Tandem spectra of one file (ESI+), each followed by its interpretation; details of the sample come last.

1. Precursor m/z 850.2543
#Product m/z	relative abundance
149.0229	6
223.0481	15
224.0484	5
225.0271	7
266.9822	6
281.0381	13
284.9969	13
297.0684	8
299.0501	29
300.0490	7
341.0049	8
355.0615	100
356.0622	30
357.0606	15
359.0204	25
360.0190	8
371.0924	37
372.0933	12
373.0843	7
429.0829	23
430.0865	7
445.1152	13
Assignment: Best ion formula, uncertain: C42H44NO18+. This ion alone may not settle the call. Elutes at 460 s.
Fragment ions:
- 149.0229 C8H5O3+
- 223.0481 C10H9NO5+•
- 266.9822 C3H7O14+
- 284.9969 C6H7NO12+•
- 300.0490 C15H10NO6+
- 357.0606 C18H13O8+
- 360.0190 C12H10NO12+
- 371.0924 C23H15O5+
- 429.0829 C21H17O10+

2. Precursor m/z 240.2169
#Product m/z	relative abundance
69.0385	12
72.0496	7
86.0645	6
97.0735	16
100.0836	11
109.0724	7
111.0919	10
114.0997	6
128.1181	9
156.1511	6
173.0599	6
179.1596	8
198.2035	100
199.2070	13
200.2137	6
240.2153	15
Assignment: Low-mass fragments fit 128.1181 C6H14N3+, 111.0919 C6H11N2+. Elutes at 557 s.

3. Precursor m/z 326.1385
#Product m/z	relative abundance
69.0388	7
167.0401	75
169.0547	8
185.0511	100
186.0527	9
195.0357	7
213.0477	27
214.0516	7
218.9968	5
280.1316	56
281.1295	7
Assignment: Losses from the precursor: CH2O2 to 280.1316. Candidate ion formulas, none certain: C11H24N3O6S+ 0.37. Elutes at 277 s.

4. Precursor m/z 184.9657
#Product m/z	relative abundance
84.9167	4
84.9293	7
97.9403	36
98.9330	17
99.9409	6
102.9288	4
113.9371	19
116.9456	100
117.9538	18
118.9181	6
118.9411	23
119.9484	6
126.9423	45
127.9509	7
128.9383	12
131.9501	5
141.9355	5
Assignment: Reads as inorganic or metal-containing ion. Elutes at 575 s.

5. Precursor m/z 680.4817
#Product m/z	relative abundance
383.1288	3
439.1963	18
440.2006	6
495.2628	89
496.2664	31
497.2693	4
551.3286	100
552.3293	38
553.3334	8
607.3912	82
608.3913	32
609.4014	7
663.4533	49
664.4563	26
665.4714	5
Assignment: [M+NH4]+ of C42H63O4P, probably Tris(2,4-di-tert-butylphenyl)phosphate, CC(C)(C)c1ccc(OP(=O)(Oc2ccc(C(C)(C)C)cc2C(C)(C)C)Oc2ccc(C(C)(C)C)cc2C(C)(C)C)c(C(C)(C)C)c1. Elutes at 509 s.

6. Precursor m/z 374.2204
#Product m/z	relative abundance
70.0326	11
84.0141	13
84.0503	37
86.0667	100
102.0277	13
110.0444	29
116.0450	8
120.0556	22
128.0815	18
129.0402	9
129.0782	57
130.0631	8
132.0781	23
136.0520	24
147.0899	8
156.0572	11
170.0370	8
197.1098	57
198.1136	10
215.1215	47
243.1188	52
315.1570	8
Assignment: Low-mass fragments fit 128.0815 C5H10N3O+, 120.0556 C6H6N3+. Elutes at 168 s.

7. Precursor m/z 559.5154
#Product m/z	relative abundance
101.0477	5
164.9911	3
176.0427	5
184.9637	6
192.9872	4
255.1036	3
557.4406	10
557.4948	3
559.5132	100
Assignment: Reads as inorganic or metal-containing ion. A better scan would help confirm this. Elutes at 515 s.

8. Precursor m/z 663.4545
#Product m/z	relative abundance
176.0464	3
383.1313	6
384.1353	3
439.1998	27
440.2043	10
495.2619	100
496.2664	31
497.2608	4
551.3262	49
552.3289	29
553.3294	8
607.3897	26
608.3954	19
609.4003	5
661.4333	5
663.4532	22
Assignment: The ion is C42H64O4P+. A better scan would help confirm this. Elutes at 508 s.

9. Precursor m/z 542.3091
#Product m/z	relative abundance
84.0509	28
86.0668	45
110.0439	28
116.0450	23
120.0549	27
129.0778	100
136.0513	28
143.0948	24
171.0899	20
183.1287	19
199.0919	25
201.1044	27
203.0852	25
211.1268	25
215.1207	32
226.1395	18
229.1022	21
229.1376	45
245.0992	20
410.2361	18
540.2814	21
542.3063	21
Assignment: Low-mass fragments fit 120.0549 C6H6N3+. Elutes at 169 s.

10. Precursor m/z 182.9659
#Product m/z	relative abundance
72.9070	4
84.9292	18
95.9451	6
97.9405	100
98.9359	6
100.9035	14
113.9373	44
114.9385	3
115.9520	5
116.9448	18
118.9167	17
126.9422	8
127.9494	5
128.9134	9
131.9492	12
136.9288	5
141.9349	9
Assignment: Reads as inorganic or metal-containing ion. Elutes at 583 s.

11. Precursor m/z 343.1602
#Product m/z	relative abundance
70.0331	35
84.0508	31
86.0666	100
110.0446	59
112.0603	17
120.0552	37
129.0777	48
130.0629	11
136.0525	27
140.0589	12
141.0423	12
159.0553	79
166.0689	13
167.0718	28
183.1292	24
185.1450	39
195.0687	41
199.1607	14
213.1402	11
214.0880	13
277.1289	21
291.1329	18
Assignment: Low-mass fragments fit 120.0552 C6H6N3+. Elutes at 174 s.

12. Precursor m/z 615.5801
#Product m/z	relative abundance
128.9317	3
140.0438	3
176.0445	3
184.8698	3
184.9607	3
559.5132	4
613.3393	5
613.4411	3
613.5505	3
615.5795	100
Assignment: Reads as inorganic or metal-containing ion. A better scan would help confirm this. Elutes at 546 s.

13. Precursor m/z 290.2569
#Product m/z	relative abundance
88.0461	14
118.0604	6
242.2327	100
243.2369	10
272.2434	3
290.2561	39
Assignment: Unassigned. Elutes at 255 s.

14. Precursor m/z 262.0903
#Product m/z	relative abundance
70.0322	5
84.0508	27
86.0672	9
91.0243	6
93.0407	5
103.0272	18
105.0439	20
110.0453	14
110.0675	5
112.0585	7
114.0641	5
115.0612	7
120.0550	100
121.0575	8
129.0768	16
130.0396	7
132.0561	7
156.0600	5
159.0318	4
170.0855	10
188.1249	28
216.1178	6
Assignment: Low-mass fragments fit 120.0550 C6H6N3+, 105.0439 C6H5N2+. Elutes at 200 s.

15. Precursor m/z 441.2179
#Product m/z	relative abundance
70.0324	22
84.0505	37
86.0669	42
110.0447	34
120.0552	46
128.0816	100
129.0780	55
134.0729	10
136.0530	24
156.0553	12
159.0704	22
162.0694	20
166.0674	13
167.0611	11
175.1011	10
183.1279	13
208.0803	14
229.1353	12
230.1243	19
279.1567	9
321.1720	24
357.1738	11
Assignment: Low-mass fragments fit 156.0553 C9H6N3+, 128.0816 C5H10N3O+, 120.0552 C6H6N3+. Elutes at 189 s.

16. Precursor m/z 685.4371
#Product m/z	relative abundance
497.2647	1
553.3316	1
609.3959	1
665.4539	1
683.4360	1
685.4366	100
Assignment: Best ion formula, uncertain: C42H63NaO4P+. This ion alone may not settle the call. Elutes at 509 s.

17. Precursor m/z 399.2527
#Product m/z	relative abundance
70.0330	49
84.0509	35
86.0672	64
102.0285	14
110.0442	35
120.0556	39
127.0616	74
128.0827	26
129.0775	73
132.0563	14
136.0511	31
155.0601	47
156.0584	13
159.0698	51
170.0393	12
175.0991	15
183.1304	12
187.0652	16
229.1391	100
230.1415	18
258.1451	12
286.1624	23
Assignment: Low-mass fragments fit 120.0556 C6H6N3+. Elutes at 172 s.

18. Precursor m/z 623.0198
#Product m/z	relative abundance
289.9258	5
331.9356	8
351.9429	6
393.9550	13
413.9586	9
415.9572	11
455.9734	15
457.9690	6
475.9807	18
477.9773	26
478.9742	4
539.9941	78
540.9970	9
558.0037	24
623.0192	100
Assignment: Reads as inorganic or metal-containing ion. Elutes at 601 s.

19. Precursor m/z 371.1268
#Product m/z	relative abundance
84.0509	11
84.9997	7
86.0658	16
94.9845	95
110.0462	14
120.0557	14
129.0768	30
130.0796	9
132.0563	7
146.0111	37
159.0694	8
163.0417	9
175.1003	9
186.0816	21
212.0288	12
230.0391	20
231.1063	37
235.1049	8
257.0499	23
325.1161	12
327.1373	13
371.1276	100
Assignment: Losses from the precursor: CO2 to 327.1373. Elutes at 228 s.

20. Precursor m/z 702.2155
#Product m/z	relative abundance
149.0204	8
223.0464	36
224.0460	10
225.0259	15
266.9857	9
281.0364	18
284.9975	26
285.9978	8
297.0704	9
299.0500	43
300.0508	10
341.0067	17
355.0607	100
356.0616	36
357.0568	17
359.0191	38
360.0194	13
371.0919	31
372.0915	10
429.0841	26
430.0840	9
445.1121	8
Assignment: Candidate ion formulas, none certain: C32H36N3O15+ 0.10. Elutes at 415 s.

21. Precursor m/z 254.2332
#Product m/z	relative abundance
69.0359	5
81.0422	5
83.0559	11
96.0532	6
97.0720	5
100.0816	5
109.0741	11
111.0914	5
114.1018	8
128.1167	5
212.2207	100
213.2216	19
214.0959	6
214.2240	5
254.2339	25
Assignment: Low-mass fragments fit 114.1018 C5H12N3+, 111.0914 C6H11N2+. Elutes at 554 s.

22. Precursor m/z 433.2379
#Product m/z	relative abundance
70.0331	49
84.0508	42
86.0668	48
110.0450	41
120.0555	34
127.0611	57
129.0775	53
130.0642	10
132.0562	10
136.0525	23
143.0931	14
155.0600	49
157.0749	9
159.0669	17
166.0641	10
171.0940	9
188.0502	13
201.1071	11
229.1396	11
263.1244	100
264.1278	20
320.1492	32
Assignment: Low-mass fragments fit 120.0555 C6H6N3+. Elutes at 180 s.

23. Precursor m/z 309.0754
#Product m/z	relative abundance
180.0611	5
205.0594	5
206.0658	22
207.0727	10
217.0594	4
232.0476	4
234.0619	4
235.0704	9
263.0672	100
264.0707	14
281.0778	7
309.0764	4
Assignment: Best ion formula, uncertain: C18H13O5+. A better scan would help confirm this. Elutes at 208 s.

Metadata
Instrument: impact HD
Study design: Amycolatopsis sp. AA4 was grown on ISP2 agar and extracted to profile its metabolites by LC-MS/MS. Culture extracts are run alongside uninoculated medium controls, analysis blanks and pooled QC samples.
Run details: medium: ISP2 agar; run type: medium control; method: C18 reversed phase, positive ESI, Q-TOF (impact HD); extract: 50% methanol in water
Title: Amycolatopsis sp AA4 - small dataset
Tags: Amycolatopsis, Actinobacteria
Accession: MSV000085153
